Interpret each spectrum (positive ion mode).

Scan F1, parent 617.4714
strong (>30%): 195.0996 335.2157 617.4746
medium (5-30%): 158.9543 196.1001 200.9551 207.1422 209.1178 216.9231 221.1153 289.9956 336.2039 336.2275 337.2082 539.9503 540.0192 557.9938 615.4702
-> Likely formula C36H66O6 ([M+Na]+, ion C36H66NaO6+). Likely class: Fatty Acyls. A better scan would help confirm this. Estimated probability 0.83. Eluted at 8.5 min.
Annotated peaks: 335.2157 = C18H32NaO4+; 209.1178 = C12H17O3+

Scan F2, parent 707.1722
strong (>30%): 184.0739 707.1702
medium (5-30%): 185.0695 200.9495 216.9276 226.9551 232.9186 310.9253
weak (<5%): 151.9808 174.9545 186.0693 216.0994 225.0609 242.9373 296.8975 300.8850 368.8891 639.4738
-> Likely siloxane background ion. A better scan would help confirm this. Estimated probability 0.93. Eluted at 8.6 min.

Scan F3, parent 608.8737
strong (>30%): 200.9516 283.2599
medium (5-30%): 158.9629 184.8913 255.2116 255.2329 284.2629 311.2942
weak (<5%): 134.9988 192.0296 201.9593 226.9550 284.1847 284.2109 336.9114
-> Likely inorganic or metal-containing ion. A better scan would help confirm this. Estimated probability 0.78. Eluted at 8.6 min.

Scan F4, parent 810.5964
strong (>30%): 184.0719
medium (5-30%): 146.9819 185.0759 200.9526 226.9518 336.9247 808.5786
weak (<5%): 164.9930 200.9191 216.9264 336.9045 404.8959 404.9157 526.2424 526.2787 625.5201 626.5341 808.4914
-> Likely the lipid PC 38:4 (C46H84NO8P, [M+H]+). Estimated probability 0.90. Eluted at 8.7 min.
Annotated peaks: 184.0719 = C5H15NO4P+

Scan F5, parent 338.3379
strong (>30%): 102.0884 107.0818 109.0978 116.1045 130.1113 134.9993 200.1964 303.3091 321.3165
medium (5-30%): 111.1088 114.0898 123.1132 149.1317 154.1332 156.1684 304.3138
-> Tentative composition C22H44NO+. A better scan would help confirm this. Much of the strong signal is not assigned to this ion. Eluted at 8.8 min.

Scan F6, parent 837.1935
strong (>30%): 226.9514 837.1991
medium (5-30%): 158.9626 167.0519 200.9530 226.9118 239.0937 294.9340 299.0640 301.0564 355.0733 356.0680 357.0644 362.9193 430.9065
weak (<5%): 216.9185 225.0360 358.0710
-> Likely siloxane background ion. A better scan would help confirm this. Estimated probability 0.93. Eluted at 9.0 min.

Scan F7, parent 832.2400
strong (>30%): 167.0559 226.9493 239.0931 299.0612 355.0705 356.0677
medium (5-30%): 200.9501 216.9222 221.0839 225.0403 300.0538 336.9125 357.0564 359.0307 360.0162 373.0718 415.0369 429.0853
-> Likely siloxane background ion. A better scan would help confirm this. Estimated probability 0.93. Eluted at 9.0 min.

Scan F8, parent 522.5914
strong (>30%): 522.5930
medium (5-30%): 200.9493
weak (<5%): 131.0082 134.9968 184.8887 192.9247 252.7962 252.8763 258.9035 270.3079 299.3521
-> Tentative composition C36H76N+. A better scan would help confirm this. Eluted at 9.1 min.

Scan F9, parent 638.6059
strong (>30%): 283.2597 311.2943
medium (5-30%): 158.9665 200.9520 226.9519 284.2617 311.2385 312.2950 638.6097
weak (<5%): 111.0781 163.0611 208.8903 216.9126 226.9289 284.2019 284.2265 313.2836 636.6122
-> Tentative composition C40H80NO4+. A better scan would help confirm this. Much of the strong signal is not assigned to this ion. Eluted at 9.2 min.

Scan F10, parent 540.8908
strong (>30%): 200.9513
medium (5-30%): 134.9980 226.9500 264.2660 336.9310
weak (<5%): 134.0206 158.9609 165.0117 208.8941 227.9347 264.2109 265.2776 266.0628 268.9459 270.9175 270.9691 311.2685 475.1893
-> Likely inorganic or metal-containing ion. Estimated probability 0.80. Eluted at 9.4 min.

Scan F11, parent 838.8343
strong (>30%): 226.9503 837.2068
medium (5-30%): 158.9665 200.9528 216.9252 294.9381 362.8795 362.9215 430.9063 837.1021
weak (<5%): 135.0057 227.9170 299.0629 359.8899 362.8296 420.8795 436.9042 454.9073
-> Likely salt cluster ion: C9H8O17F12P2Na7+. A better scan would help confirm this. Estimated probability 0.74. Eluted at 9.4 min.

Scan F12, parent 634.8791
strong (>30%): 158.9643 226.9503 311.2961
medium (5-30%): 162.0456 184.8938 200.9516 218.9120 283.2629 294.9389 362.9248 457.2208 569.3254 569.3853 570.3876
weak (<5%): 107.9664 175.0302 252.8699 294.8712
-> Likely inorganic or metal-containing ion. Estimated probability 0.80. Eluted at 9.4 min.

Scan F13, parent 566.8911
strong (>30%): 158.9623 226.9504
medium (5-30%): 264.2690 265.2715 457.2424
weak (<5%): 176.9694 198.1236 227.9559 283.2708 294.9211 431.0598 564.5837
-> Likely inorganic or metal-containing ion. Estimated probability 0.80. Eluted at 9.4 min.

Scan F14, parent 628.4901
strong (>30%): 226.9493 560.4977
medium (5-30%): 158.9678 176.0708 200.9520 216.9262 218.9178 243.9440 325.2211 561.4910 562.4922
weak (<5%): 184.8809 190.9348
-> Tentative composition C37H67NNaO5+. Another ion of the same compound would help confirm this. Estimated probability 0.78. Eluted at 9.4 min.
Annotated peaks: 561.4910 = C36H65O4+ loss of CH2NNaO; 176.0708 = C10H10NO2+

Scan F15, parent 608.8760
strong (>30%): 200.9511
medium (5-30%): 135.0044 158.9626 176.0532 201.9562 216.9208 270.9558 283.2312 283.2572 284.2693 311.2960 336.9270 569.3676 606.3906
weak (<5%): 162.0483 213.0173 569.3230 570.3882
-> Likely inorganic or metal-containing ion. A better scan would help confirm this. Estimated probability 0.78. Eluted at 9.4 min.

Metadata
Source given for the study: animalia
Mass spectrometer: maXis
Preparation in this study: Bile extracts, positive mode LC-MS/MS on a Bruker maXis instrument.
Method: positive mode LC-MS/MS, maXis
Material: bile
Title: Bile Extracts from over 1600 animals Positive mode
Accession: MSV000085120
